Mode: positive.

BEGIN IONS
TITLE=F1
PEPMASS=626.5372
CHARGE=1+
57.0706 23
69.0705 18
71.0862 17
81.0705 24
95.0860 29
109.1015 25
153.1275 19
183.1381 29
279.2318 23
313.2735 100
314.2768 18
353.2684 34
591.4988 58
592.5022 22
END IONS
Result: Likely formula C37H68O6 ([M+NH4]+, ion C37H72NO6+). Likely class: Glycerolipids. Eluted at 762 s.
Annotated peaks: m/z 591.4988 C37H67O5+ loss of H2O + NH3 | m/z 353.2684 C21H37O4+ | m/z 313.2735 C19H37O3+ | m/z 279.2318 C18H31O2+ | m/z 183.1381 C11H19O2+ | m/z 153.1275 C10H17O+ | m/z 109.1015 C8H13+ | m/z 95.0860 C7H11+ | m/z 81.0705 C6H9+ | m/z 71.0862 C5H11+ | m/z 69.0705 C5H9+ | m/z 57.0706 C4H9+

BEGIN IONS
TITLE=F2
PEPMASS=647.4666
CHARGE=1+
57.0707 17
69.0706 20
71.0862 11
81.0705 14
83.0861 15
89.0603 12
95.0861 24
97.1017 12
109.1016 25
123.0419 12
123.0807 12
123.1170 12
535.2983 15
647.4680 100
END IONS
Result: Best ion formula, uncertain: C37H68KO6+. Eluted at 763 s.
Annotated peaks: m/z 647.4680 C37H68KO6+ (precursor) | m/z 123.1170 C9H15+ | m/z 123.0807 C8H11O+ | m/z 109.1016 C8H13+ | m/z 97.1017 C7H13+ | m/z 95.0861 C7H11+ | m/z 83.0861 C6H11+ | m/z 81.0705 C6H9+ | m/z 71.0862 C5H11+ | m/z 69.0706 C5H9+ | m/z 57.0707 C4H9+

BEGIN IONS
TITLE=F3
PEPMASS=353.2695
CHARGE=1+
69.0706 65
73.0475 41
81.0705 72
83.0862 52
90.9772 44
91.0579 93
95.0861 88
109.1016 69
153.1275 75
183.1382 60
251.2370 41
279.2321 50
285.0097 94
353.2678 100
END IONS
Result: Best ion formula, uncertain: C21H37O4+. Eluted at 765 s.
Annotated peaks: m/z 353.2678 C21H37O4+ (precursor) | m/z 279.2321 C18H31O2+ loss of C3H6O2 | m/z 251.2370 C17H31O+ loss of C4H6O3 | m/z 183.1382 C11H19O2+ loss of C10H18O2 | m/z 153.1275 C10H17O+ | m/z 109.1016 C8H13+ | m/z 95.0861 C7H11+ | m/z 83.0862 C6H11+ | m/z 81.0705 C6H9+ | m/z 69.0706 C5H9+

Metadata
Listed for the study as a whole: Synechococcus, environmental samples
Instrument: Q Exactive HF-X
Preparation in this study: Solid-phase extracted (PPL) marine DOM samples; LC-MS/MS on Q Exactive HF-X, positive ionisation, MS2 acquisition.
Method: positive mode, MS2, Q Exactive HF-X
Title: DOM Interlab-LCMS 2021 - lab 18
